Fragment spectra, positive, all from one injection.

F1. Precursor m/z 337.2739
productMz=81.0695, abundance=84, assignment=C6H9+
productMz=83.0851, abundance=30, assignment=C6H11+
productMz=91.0539, abundance=10, assignment=C7H7+
productMz=93.0695, abundance=22, assignment=C7H9+
productMz=95.0851, abundance=100, assignment=C7H11+
productMz=97.0648, abundance=6, assignment=C6H9O+
productMz=97.1007, abundance=24, assignment=C7H13+
productMz=105.0695, abundance=8, assignment=C8H9+
productMz=107.0852, abundance=22, assignment=C8H11+
productMz=109.1007, abundance=56, assignment=C8H13+
productMz=111.0799, abundance=7, assignment=C7H11O+
productMz=119.0851, abundance=14, assignment=C9H11+
productMz=121.1009, abundance=19, assignment=C9H13+
productMz=123.1164, abundance=28, assignment=C9H15+
productMz=133.1007, abundance=18, assignment=C10H13+
productMz=135.1163, abundance=12, assignment=C10H15+
productMz=137.1322, abundance=11, assignment=C10H17+
productMz=147.1165, abundance=12, assignment=C11H15+ (loss of C10H22O3)
productMz=149.1323, abundance=8, assignment=C11H17+ (loss of C10H20O3)
productMz=151.1110, abundance=3
productMz=161.1326, abundance=10, assignment=C12H17+ (loss of C9H20O3)
productMz=163.1479, abundance=6, assignment=C12H19+ (loss of C9H18O3)
productMz=175.1480, abundance=9, assignment=C13H19+ (loss of C8H18O3)
productMz=177.1628, abundance=3
productMz=189.1638, abundance=3
productMz=245.2273, abundance=5
productMz=263.2371, abundance=9, assignment=C18H31O+ (loss of C3H6O2)
Result: A weak lead: MG 18:2, C21H38O4, [M+H-H2O]+. tR 888 s.

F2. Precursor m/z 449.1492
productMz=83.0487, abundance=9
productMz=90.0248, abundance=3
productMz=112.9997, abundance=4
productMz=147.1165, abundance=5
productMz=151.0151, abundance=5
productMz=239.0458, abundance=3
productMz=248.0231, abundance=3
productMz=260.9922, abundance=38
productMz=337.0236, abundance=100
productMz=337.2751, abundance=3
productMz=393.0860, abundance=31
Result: C19H31O8P2+; most likely C19H30O8P2 as [M+H]+. No structure assigned. tR 926 s.

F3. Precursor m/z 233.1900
productMz=111.0433, abundance=4
productMz=133.0649, abundance=4, assignment=C9H9O+ (loss of C7H16)
productMz=159.0801, abundance=7
productMz=161.0967, abundance=4
productMz=201.1278, abundance=5
productMz=217.1584, abundance=88, assignment=C15H21O+ (loss of CH4)
productMz=233.1898, abundance=100, assignment=C16H25O+ precursor
Result: C16H25O+; most likely C16H24O as [M+H]+. No structure assigned. tR 903 s.
Candidates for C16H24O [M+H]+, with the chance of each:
1-(3,5-ditert-butylphenyl)ethanone, CC(=O)c1cc(C(C)(C)C)cc(C(C)(C)C)c1 0.10
none of these 0.90

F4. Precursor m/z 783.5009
productMz=207.1128, abundance=7, assignment=C11H15N2O2+
productMz=224.1393, abundance=4, assignment=C11H18N3O2+
productMz=308.1970, abundance=100, assignment=C18H28O4+•
productMz=374.2440, abundance=51, assignment=C23H34O4+•
productMz=392.2544, abundance=20, assignment=C23H36O5+•
Result: Ion formula probably C42H67N6O8+. Another ion of the same compound would help confirm this. tR 916 s.

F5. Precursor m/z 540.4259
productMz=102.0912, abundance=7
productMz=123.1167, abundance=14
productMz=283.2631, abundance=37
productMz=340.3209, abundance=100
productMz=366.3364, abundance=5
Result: The ion is C31H58NO6+. tR 906 s.

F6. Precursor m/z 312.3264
productMz=88.0752, abundance=11, assignment=C4H10NO+
productMz=116.1066, abundance=5, assignment=C6H14NO+ (loss of C14H28)
productMz=173.5159, abundance=10
productMz=194.6996, abundance=5
productMz=312.3260, abundance=100, assignment=C20H42NO+ precursor
Result: C20H42NO+; most likely C20H41NO as [M+H]+. No structure assigned. A better scan would help confirm this. tR 909 s.
Candidates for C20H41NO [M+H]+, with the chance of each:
4-hexadecylmorpholine, CCCCCCCCCCCCCCCCN1CCOCC1 0.43
Icosanamide, CCCCCCCCCCCCCCCCCCCC(N)=O 0.11
4-pentadecan-8-yl-1,4-oxazepane, CCCCCCCC(CCCCCCC)N1CCCOCC1 0.04
none of these 0.42

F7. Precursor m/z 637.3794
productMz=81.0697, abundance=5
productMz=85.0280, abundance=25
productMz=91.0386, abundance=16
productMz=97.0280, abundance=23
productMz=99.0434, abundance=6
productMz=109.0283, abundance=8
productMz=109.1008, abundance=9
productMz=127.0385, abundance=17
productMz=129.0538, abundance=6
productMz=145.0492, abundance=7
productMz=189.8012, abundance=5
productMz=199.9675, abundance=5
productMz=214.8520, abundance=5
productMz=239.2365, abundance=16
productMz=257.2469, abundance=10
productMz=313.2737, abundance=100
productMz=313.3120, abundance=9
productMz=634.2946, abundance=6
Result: The ion is C31H57O13+. tR 920 s.

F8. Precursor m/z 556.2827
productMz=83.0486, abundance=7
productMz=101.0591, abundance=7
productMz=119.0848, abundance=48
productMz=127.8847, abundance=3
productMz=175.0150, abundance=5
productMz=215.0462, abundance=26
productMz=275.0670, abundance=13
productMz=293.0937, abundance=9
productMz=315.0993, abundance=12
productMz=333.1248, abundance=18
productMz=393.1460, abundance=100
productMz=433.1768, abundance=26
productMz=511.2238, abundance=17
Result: Losses from the precursor: C2H7N to 511.2238. Low-mass fragments fit 119.0848 C9H11+, 101.0591 C5H9O2+, 83.0486 C5H7O+. tR 920 s.

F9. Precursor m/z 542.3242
productMz=104.1065, abundance=30, assignment=C5H14NO+
productMz=124.9992, abundance=8, assignment=C2H6O4P+
productMz=184.0730, abundance=100, assignment=C5H15NO4P+
productMz=188.0554, abundance=4
Result: Likely the lipid LPC 20:5 (C28H48NO7P, [M+H]+). tR 859 s.

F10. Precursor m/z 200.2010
productMz=83.0851, abundance=8, assignment=C6H11+ (loss of C6H15NO)
productMz=86.0597, abundance=3
productMz=88.0752, abundance=95, assignment=C4H10NO+ (loss of C8H16)
productMz=95.0849, abundance=6, assignment=C7H11+ (loss of C5H15NO)
productMz=100.0751, abundance=5, assignment=C5H10NO+ (loss of C7H16)
productMz=102.0909, abundance=58, assignment=C5H12NO+ (loss of C7H14)
productMz=109.1011, abundance=3
productMz=116.1064, abundance=17, assignment=C6H14NO+ (loss of C6H12)
productMz=130.1220, abundance=5, assignment=C7H16NO+ (loss of C5H10)
productMz=144.1378, abundance=3
productMz=200.2006, abundance=100, assignment=C12H26NO+ precursor
Result: Likely Dodecanamide, CCCCCCCCCCCC(N)=O or a close isomer (C12H25NO, [M+H]+). Class: Fatty Acyls. tR 924 s.
Candidates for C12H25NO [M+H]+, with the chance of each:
Dodecanamide, CCCCCCCCCCCC(N)=O 0.82
none of these 0.18

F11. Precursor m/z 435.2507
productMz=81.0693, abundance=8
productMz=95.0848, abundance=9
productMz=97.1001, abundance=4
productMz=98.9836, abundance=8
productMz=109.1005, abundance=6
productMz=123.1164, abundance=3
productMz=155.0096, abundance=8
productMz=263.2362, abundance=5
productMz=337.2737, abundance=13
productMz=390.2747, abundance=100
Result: The ion is C21H40O7P+. Much of the strong signal is not assigned to this ion. tR 879 s.

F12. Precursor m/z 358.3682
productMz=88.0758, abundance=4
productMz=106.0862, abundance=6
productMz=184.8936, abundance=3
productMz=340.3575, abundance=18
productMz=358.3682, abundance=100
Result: The ion is C22H48NO2+. tR 892 s.

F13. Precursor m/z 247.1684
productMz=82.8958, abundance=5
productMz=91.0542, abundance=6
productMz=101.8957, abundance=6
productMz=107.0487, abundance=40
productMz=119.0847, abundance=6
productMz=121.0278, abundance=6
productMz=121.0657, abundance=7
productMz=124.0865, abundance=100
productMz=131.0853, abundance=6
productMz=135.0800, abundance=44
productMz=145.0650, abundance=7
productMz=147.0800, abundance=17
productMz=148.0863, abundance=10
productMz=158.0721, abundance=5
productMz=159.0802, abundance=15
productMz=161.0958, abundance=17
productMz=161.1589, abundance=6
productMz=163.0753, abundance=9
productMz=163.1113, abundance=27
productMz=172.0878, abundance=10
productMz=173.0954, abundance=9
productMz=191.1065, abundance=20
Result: Possibly a dimer of the ion at 124.0865. Low-mass fragments fit 163.1113 C11H15O+, 135.0800 C9H11O+, 131.0853 C10H11+, 121.0278 C7H5O2+, 119.0847 C9H11+, 107.0487 C7H7O+, 91.0542 C7H7+. tR 907 s.

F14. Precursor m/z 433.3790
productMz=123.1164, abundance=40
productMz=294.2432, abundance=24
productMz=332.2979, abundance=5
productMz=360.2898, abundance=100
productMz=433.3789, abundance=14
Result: Ion formula probably C27H49N2O2+. tR 888 s.

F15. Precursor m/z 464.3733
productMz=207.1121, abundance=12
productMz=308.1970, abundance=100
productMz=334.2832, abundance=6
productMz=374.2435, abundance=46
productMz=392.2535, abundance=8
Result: Tentative formulas, best first: C28H50NO4+ (score 0.12, explains 39%). tR 916 s.

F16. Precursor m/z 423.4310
productMz=81.0695, abundance=7, assignment=C6H9+
productMz=84.0804, abundance=100, assignment=C5H10N+
productMz=123.1164, abundance=80, assignment=C9H15+
productMz=140.1431, abundance=4, assignment=C9H18N+
productMz=284.2948, abundance=37, assignment=C18H38NO+ (loss of C9H17N)
productMz=350.3421, abundance=21
productMz=379.1531, abundance=5
productMz=406.4034, abundance=8, assignment=C27H52NO+ (loss of NH3)
productMz=423.4315, abundance=13, assignment=C27H55N2O+ precursor
Result: Likely N-(2,2,6,6-tetramethylpiperidin-4-yl)octadecanamide, CCCCCCCCCCCCCCCCCC(=O)NC1CC(C)(C)NC(C)(C)C1 or a close isomer (C27H54N2O, [M+H]+). Class: Fatty Acyls. tR 900 s.
Candidates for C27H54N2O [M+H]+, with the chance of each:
N-(2,2,6,6-tetramethylpiperidin-4-yl)octadecanamide, CCCCCCCCCCCCCCCCCC(=O)NC1CC(C)(C)NC(C)(C)C1 0.72
none of these 0.28

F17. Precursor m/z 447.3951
productMz=88.8883, abundance=4
productMz=123.1163, abundance=40, assignment=C9H15+
productMz=265.1915, abundance=7
productMz=285.0757, abundance=14
productMz=308.2579, abundance=22, assignment=C19H34NO2+ (loss of C9H17N)
productMz=313.0802, abundance=4
productMz=374.3050, abundance=100, assignment=C24H40NO2+ (loss of C4H11N)
productMz=420.4635, abundance=5
productMz=447.3937, abundance=16, assignment=C28H51N2O2+ precursor
Result: Ion formula probably C28H51N2O2+. tR 900 s.

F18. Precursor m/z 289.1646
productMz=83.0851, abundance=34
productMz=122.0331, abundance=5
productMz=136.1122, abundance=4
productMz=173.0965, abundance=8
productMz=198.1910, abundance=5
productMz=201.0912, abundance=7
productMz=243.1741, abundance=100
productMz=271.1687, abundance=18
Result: The ion is C14H25O6+. A better scan would help confirm this. Much of the strong signal is not assigned to this ion. tR 901 s.

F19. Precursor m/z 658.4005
productMz=91.0384, abundance=5, assignment=C3H7O3+
productMz=95.0854, abundance=6, assignment=C7H11+
productMz=225.2212, abundance=30, assignment=C15H29O+
productMz=243.2324, abundance=9
productMz=299.2580, abundance=100, assignment=C18H35O3+
productMz=558.1010, abundance=4
Result: C30H60NO14+; most likely C30H56O14 as [M+NH4]+. No structure assigned. Class: Glycerolipids. tR 878 s.

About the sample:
Organism: Sorghum bicolor
MS platform: Orbitrap Fusion
Study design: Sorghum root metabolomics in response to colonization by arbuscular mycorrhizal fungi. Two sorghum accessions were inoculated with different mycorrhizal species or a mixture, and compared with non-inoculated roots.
Material: root
Strain: accession PI29
Method: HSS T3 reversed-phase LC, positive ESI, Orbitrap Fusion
Data set: Sorghum Root Metabolomics
Repository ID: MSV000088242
